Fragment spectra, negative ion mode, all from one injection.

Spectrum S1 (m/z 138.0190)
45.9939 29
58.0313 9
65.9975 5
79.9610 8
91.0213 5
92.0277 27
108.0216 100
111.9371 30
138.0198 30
Tentatively 4-Nitrophenol, O=[N+]([O-])c1ccc(O)cc1 (C6H5NO3, [M-H]-). RT 1.1 min. Collision energy 30.

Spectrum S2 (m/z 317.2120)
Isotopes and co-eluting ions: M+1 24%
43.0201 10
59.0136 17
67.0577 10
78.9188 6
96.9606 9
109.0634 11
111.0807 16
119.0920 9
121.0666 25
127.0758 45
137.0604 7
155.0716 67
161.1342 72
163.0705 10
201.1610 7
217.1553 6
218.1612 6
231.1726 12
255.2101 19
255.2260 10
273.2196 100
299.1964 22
Ion formula C20H29O3-; adduct and structure open. RT 1.0 min. Collision energy 30.
Annotated peaks: 43.0201: C2H3O-; 59.0136: C2H3O2-; 111.0807: C7H11O-; 121.0666: C8H9O-; 127.0758: C7H11O2-; 137.0604: C8H9O2-; 155.0716: C8H11O3-; 161.1342: C12H17-; 255.2101: C19H27- (loss of CH2O3)

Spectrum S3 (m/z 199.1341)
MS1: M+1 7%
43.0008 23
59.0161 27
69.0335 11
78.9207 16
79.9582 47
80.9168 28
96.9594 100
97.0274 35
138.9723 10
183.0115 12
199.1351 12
Best ion formula, uncertain: C11H19O3-. A better scan would help confirm this. Some main peaks are unassigned, so the spectrum may be mixed. RT 1.0 min. Collision energy 30.

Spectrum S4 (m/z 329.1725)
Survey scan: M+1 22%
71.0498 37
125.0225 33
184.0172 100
Best ion formula, uncertain: C20H25O4-. A better scan would help confirm this. RT 1.1 min. Collision energy 30.
Annotated peaks: 71.0498: C4H7O-

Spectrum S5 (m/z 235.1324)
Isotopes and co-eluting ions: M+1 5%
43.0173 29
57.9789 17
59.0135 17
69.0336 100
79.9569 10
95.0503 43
Best ion formula, uncertain: C14H19O3-. RT 1.0 min. Collision energy 30.
Annotated peaks: 59.0135: C2H3O2-; 69.0336: C4H5O-; 95.0503: C6H7O-

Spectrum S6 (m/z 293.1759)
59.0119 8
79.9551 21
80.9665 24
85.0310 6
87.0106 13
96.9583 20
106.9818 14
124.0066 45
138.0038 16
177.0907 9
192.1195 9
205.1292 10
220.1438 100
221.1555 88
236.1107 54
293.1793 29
Ion formula C17H25O4-; adduct and structure open. A better scan would help confirm this. The spectrum may be mixed. RT 1.0 min. Collision energy 30.

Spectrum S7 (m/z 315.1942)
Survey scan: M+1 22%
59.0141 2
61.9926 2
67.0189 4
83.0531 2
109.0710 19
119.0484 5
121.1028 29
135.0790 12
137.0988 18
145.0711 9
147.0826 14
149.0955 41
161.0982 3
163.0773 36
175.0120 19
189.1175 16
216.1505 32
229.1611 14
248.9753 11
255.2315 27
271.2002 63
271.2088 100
Best ion formula, uncertain: C20H27O3-. A better scan would help confirm this. RT 1.1 min. Collision energy 30.

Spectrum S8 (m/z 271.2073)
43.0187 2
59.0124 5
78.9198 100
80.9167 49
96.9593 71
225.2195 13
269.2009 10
Best ion formula, uncertain: C19H27O-. Another ion of the same compound would help confirm this. Some main peaks are unassigned, so the spectrum may be mixed. RT 1.0 min. Collision energy 30.

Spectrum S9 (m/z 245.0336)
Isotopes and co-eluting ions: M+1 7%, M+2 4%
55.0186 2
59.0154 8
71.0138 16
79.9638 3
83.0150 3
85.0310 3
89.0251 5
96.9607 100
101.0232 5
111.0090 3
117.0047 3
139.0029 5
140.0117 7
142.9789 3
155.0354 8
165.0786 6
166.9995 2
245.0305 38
Best ion formula, uncertain: C6H13O8S-. RT 1.0 min. Collision energy 30.
Annotated peaks: 71.0138: C3H3O2-; 89.0251: C3H5O3-; 96.9607: HO4S-; 101.0232: C4H5O3-; 245.0305: C6H13O8S- (precursor)

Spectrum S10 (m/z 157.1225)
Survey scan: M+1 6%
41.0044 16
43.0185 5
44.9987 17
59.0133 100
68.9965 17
Ion C9H17O2-, likely [M-H]- of C9H18O2; structure open. RT 1.1 min. Collision energy 30.
Ranked candidates for C9H18O2 [M-H]-: Heptyl acetate, CCCCCCCOC(C)=O 0.32; not listed 0.68
Annotated peaks: 41.0044: C2HO-; 43.0185: C2H3O-; 44.9987: CHO2-; 59.0133: C2H3O2- (loss of C7H14)

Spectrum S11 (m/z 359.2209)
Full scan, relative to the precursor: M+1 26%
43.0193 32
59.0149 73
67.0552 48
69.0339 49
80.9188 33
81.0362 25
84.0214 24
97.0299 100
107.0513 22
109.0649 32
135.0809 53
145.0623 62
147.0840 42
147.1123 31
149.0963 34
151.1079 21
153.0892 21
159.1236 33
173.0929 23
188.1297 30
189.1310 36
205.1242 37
Ion C22H31O4-, likely [M-H]- of C22H32O4; structure open. RT 1.0 min. Collision energy 30.
Annotated peaks: 43.0193: C2H3O-; 59.0149: C2H3O2-; 67.0552: C5H7-; 69.0339: C4H5O-; 97.0299: C5H5O2-; 107.0513: C7H7O-; 109.0649: C7H9O-; 135.0809: C9H11O-; 149.0963: C10H13O-; 205.1242: C13H17O2-

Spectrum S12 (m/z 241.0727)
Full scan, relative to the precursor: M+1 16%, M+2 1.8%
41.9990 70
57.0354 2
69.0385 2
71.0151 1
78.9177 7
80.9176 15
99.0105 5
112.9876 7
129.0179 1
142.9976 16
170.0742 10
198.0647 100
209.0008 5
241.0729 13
Ion formula C12H9N4O2-; adduct and structure open. A better scan would help confirm this. Some main peaks are unassigned, so the spectrum may be mixed. RT 1.0 min. Collision energy 30.

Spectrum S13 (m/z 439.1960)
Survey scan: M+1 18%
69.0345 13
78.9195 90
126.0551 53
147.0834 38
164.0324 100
Best ion formula, uncertain: C20H30F3O7-. Another ion of the same compound would help confirm this. RT 1.1 min. Collision energy 30.
Annotated peaks: 69.0345: C4H5O-; 147.0834: C7H12FO2-

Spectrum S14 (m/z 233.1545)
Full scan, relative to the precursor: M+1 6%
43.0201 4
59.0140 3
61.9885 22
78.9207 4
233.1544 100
Best ion formula, uncertain: C15H21O2-. A better scan would help confirm this. RT 1.0 min. Collision energy 30.

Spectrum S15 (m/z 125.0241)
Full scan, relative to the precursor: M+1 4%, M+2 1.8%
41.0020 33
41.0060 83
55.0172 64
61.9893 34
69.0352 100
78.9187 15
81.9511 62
Best ion formula, uncertain: C6H5O3-. A better scan would help confirm this. Some main peaks are unassigned, so the spectrum may be mixed. RT 1.1 min. Collision energy 30.

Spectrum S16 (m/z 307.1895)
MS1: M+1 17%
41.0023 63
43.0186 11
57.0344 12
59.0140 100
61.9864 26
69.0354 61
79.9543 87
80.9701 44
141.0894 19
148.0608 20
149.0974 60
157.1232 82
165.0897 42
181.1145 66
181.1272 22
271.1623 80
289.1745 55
Best ion formula, uncertain: C18H27O4-. A better scan would help confirm this. RT 1.1 min. Collision energy 30.

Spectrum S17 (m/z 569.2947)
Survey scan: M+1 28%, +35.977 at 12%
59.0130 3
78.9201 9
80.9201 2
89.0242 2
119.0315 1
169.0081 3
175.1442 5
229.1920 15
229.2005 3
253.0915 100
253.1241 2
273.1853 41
Tentatively the lipid MGMG 18:5 (C27H42O9, [M+CH3COO]-). RT 1.0 min. Collision energy 30.
Annotated peaks: 253.0915: C9H17O8-; 273.1853: C18H25O2-

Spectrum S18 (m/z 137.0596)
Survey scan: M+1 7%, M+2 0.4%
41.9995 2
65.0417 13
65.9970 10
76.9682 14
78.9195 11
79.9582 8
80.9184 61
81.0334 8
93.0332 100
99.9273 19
Ion formula C8H9O2-; adduct and structure open. A better scan would help confirm this. Some main peaks are unassigned, so the spectrum may be mixed. RT 1.1 min. Collision energy 30.

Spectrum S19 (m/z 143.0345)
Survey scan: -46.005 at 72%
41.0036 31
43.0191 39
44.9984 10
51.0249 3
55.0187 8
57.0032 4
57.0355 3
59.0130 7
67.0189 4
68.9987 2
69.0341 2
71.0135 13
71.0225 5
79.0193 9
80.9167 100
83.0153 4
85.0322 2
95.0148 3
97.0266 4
Ion formula C6H7O4-; adduct and structure open. Some main peaks are unassigned, so the spectrum may be mixed. RT 1.1 min. Collision energy 30.

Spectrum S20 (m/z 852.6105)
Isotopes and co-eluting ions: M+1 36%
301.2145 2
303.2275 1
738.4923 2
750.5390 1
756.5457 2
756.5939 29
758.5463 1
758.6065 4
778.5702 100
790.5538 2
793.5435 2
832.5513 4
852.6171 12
Likely the lipid PC O-38:5 (C46H84NO7P, [M+CH3COO]-). RT 1.0 min. Collision energy 30.
Annotated peaks: 778.5702: C45H81NO7P- (loss of C3H6O2); 852.6171: C48H87NO9P- (precursor)

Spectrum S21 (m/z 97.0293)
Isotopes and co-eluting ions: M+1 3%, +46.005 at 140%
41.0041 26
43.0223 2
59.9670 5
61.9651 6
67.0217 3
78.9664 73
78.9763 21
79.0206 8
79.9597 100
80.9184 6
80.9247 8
Best ion formula, uncertain: C5H5O2-. Possibly formed in the source. Some main peaks are unassigned, so the spectrum may be mixed. RT 1.1 min. Collision energy 30.

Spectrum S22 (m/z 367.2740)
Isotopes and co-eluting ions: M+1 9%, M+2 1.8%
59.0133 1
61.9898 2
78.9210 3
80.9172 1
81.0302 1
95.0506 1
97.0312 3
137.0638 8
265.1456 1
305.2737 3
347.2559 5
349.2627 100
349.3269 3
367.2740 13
Best ion formula, uncertain: C22H37O4-. The selected precursor is its M+2 isotope peak. RT 1.0 min. Collision energy 30.

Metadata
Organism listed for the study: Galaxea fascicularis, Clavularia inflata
Acquired on: ABI Sciex 6600 TripleTOF
This injection: time: 72 h; treatment: control (27 °C); material: whole coral holobiont; method: HILIC, negative mode; chromatography: HILIC; ACQUITY UPLC BEH Amide (100 x 2.1mm,1.7um)
Title: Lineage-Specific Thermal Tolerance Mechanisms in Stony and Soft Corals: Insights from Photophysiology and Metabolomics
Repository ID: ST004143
